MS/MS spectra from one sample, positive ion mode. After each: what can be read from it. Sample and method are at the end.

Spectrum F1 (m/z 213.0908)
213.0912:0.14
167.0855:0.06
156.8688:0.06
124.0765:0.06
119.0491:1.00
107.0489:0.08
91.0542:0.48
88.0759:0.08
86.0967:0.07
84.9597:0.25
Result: Tentatively stilbene-4,4'-diol, Oc1ccc(C=Cc2ccc(O)cc2)cc1 (C14H12O2, [M+H]+). Likely class: Stilbenes. (p = 0.53). It comes off at 2.4 min.
Chance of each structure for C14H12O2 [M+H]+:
stilbene-4,4'-diol, Oc1ccc(C=Cc2ccc(O)cc2)cc1: 53%
3-[(E)-2-(4-hydroxyphenyl)ethenyl]phenol, Oc1ccc(C=Cc2cccc(O)c2)cc1: 5%
not listed: 42%
Annotated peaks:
91.0542 = C7H7+
107.0489 = C7H7O+
119.0491 = C8H7O+
167.0855 = C13H11+
213.0912 = C14H13O2+ (precursor)

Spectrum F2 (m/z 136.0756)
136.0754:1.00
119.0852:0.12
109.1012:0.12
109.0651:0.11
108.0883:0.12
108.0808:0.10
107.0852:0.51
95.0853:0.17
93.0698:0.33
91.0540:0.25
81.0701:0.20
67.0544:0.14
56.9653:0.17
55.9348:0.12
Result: Composition C8H10NO+; not identified further. It comes off at 2.8 min.

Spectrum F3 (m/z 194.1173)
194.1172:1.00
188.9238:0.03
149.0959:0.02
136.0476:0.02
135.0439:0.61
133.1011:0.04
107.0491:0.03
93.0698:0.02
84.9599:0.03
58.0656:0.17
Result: Tentatively (4-carboxyphenyl)methyl-trimethylazanium, C[N+](C)(C)Cc1ccc(C(=O)O)cc1 (C11H16NO2, [M]+). (p = 0.56). It comes off at 2.6 min.
Chance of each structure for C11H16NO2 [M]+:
(4-carboxyphenyl)methyl-trimethylazanium, C[N+](C)(C)Cc1ccc(C(=O)O)cc1: 56%
(3-carboxyphenyl)methyl-trimethylazanium, C[N+](C)(C)Cc1cccc(C(=O)O)c1: 6%
not listed: 38%
Annotated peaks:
58.0656 = C3H8N+
107.0491 = C7H7O+
133.1011 = C10H13+
135.0439 = C8H7O2+
194.1172 = C11H16NO2+ (precursor)

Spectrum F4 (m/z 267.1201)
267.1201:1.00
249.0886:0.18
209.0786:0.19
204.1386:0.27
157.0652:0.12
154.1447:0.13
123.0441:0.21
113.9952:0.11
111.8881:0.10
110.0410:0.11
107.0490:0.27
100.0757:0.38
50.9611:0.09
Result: Best ion formula, uncertain: C12H20NaO5+. This ion alone may not settle the call. It comes off at 2.5 min.

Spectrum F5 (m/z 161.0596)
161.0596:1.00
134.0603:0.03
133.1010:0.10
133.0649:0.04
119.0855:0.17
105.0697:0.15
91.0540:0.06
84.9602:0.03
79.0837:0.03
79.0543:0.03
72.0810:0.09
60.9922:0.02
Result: Composition C10H9O2+; not identified further. It comes off at 2.3 min.

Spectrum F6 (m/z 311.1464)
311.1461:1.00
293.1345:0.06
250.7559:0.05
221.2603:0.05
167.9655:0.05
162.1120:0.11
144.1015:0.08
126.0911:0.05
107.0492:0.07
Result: Composition C14H24NaO6+; not identified further. This scan alone may not settle the call. It comes off at 2.6 min.

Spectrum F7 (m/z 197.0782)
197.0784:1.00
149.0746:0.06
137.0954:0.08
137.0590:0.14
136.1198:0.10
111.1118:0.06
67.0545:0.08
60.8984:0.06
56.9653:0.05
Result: Best ion formula, uncertain: C8H14NaO4+. It comes off at 2.6 min.

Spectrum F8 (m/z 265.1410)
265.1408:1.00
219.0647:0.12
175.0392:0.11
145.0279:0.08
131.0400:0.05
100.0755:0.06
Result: Composition C13H22NaO4+; not identified further. This ion alone may not settle the call. It comes off at 2.8 min.

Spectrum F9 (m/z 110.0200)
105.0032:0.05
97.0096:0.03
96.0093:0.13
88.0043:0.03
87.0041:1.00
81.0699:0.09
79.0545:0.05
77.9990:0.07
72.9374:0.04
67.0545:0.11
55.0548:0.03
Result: Likely magnesium adduct ion: MgC2H4N3O+. This scan alone may not settle the call. (p = 0.90). It comes off at 2.3 min.

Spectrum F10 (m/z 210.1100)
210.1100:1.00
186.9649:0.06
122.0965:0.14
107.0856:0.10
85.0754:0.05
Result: Best ion formula, uncertain: C9H17NNaO3+. This ion alone may not settle the call. (p = 0.68). It comes off at 2.5 min.
Annotated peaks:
107.0856 = C8H11+
122.0965 = C8H12N+
210.1100 = C9H17NNaO3+ (precursor)

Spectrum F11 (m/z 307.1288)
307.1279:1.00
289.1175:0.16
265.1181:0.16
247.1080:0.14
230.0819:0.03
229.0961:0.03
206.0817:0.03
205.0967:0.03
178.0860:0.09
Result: Ion C15H19N2O5+, likely [M+H]+ of C15H18N2O5; structure open. (p = 0.89). It comes off at 2.7 min.
Annotated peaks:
178.0860 = C10H12NO2+
205.0967 = C11H13N2O2+
206.0817 = C11H12NO3+
229.0961 = C13H13N2O2+
230.0819 = C13H12NO3+
247.1080 = C13H15N2O3+
265.1181 = C13H17N2O4+
289.1175 = C15H17N2O4+
307.1279 = C15H19N2O5+ (precursor)

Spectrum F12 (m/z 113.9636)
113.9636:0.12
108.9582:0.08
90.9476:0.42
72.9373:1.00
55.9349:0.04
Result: Likely iron adduct ion: FeC2H4NO+. (p = 0.97). It comes off at 2.6 min.

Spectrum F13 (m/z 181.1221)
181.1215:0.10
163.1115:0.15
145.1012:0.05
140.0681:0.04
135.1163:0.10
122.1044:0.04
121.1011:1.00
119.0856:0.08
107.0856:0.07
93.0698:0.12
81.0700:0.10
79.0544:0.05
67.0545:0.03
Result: Ion C11H17O2+, likely [M+H]+ of C11H16O2; structure open. (p = 0.90). It comes off at 2.6 min.
Annotated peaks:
79.0544 = C6H7+
81.0700 = C6H9+
93.0698 = C7H9+
107.0856 = C8H11+
119.0856 = C9H11+
121.1011 = C9H13+
135.1163 = C10H15+
145.1012 = C11H13+
163.1115 = C11H15O+
181.1215 = C11H17O2+ (precursor)

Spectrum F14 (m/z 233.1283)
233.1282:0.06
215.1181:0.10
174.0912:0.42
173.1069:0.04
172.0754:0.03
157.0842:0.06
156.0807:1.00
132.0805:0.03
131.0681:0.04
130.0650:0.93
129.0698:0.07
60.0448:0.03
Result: Tentatively N-acetyl-l-tryptophanol, CC(=O)NC(CO)Cc1c[nH]c2ccccc12 (C13H16N2O2, [M+H]+). (p = 0.62). It comes off at 2.7 min.
Chance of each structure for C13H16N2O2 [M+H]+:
N-acetyl-l-tryptophanol, CC(=O)NC(CO)Cc1c[nH]c2ccccc12: 62%
not listed: 38%
Annotated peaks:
129.0698 = C10H9+
130.0650 = C9H8N+
156.0807 = C11H10N+
174.0912 = C11H12NO+
215.1181 = C13H15N2O+
233.1282 = C13H17N2O2+ (precursor)

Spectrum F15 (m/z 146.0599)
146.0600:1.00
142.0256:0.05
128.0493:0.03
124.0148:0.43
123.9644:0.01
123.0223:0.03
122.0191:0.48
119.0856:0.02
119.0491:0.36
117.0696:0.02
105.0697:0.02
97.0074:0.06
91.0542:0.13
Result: Composition C9H8NO+; not identified further. It comes off at 2.6 min.

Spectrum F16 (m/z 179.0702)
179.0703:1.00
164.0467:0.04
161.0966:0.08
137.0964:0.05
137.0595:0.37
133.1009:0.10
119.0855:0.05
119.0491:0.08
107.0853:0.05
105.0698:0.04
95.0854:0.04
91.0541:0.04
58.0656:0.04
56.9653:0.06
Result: Ion C10H11O3+, likely [M+H]+ of C10H10O3; structure open. (p = 0.89). It comes off at 2.6 min.
Annotated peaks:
91.0541 = C7H7+
95.0854 = C7H11+
105.0698 = C8H9+
107.0853 = C8H11+
119.0491 = C8H7O+
137.0595 = C8H9O2+
164.0467 = C9H8O3+•
179.0703 = C10H11O3+ (precursor)

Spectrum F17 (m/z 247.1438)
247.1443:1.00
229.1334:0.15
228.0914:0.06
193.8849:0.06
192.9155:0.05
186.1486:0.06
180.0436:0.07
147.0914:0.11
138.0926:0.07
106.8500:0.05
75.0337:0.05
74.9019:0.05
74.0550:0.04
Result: Best ion formula, uncertain: C14H19N2O2+. It comes off at 2.4 min.

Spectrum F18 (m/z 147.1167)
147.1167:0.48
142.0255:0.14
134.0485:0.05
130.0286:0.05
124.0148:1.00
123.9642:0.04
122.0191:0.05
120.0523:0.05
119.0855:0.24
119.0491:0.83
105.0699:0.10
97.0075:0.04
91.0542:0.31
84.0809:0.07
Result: Composition C11H15+; not identified further. Possibly formed in the source. Much of the strong signal is not assigned to this ion. It comes off at 2.5 min.

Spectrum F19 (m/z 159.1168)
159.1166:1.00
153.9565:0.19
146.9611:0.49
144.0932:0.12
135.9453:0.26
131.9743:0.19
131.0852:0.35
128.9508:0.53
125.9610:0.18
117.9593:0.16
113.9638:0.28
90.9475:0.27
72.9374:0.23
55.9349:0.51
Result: Composition C12H15+; not identified further. This scan alone may not settle the call. Much of the strong signal is not assigned to this ion. It comes off at 2.6 min.

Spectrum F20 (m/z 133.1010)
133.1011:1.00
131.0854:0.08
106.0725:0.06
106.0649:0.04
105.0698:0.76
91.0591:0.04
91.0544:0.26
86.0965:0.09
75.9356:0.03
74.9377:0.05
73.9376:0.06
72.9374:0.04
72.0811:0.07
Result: Neutral losses: C2H4 to 105.0698, C3H6 to 91.0544. Small ions: 131.0854 C10H11+, 105.0698 C8H9+, 91.0544 C7H7+. Commonly read as 91.0544 (benzyl or tropylium), though other structures fit. It comes off at 2.6 min.

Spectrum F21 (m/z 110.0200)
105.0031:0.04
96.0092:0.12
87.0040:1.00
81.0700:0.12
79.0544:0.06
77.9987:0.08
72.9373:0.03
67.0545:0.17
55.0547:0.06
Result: Likely magnesium adduct ion: MgC2H4N3O+. This scan alone may not settle the call. (p = 0.90). It comes off at 2.8 min.

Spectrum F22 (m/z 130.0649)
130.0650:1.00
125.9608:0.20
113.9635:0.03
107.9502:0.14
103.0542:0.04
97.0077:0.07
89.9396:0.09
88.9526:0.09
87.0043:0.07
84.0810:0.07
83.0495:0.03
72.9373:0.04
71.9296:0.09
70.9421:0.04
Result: Best ion formula, uncertain: C9H8N+. Possibly formed in the source. It comes off at 2.7 min.

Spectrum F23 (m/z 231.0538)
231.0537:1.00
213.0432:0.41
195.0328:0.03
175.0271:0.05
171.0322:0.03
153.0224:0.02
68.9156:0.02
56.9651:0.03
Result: Likely metal adduct ion. (p = 0.95). It comes off at 2.7 min.

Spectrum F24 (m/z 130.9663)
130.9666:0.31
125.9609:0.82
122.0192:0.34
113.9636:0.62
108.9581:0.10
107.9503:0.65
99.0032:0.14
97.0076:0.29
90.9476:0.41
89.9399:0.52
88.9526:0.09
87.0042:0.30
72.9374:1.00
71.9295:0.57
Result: Likely iron adduct ion: FeC2H5NO2+. (p = 0.97). It comes off at 2.3 min.

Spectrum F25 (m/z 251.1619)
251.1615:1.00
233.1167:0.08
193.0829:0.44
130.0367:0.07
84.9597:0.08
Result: Ion C13H24NaO3+, likely [M+Na]+ of C13H24O3; structure open. This scan alone may not settle the call. (p = 0.73). It comes off at 2.7 min.
Chance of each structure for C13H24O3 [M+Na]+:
menthyl lactate, CC1CCC(C(C)C)C(OC(=O)C(C)O)C1: 24%
not listed: 76%
Annotated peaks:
193.0829 = C9H14NaO3+
251.1615 = C13H24NaO3+ (precursor)

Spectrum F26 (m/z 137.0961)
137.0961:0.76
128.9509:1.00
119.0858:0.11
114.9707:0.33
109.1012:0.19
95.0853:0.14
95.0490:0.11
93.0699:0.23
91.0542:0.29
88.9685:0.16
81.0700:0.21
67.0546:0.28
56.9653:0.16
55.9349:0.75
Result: Composition C9H13O+; not identified further. It comes off at 2.4 min.

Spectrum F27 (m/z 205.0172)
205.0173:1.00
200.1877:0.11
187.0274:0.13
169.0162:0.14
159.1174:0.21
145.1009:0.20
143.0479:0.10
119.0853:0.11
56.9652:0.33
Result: Likely calcium adduct ion: CaC9H9O3+. This scan alone may not settle the call. (p = 0.85). It comes off at 2.6 min.

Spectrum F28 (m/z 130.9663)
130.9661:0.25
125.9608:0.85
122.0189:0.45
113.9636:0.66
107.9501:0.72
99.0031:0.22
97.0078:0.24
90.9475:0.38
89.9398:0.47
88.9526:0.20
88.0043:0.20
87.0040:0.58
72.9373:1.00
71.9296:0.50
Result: Likely iron adduct ion: FeC2H5NO2+. (p = 0.97). It comes off at 2.8 min.

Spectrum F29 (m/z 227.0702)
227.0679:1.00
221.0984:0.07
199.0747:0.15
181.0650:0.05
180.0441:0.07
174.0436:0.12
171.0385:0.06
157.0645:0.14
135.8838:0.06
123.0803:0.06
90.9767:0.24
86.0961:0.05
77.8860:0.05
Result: Neutral losses: CO to 199.0747, CH2O2 to 181.0650. Small ions: 86.0961 C5H12N+. Commonly read as 86.0961 (leucine or isoleucine immonium), though other structures fit. It comes off at 2.4 min.

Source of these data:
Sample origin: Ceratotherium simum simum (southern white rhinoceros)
Instrument: Q Exactive
Preparation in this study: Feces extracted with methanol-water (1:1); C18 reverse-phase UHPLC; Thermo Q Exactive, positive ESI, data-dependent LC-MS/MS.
Sample: sex: female; health: healthy; latitude and longitude as deposited: 32.88 N, 117.23 W; material: feces; setting: zoo; extract: methanol-water (1:1); method: C18 reverse phase, positive ESI, Q Exactive
Data set: SD Zoo - Rhino fecal samples 2019
Keywords: Rhino, fecal
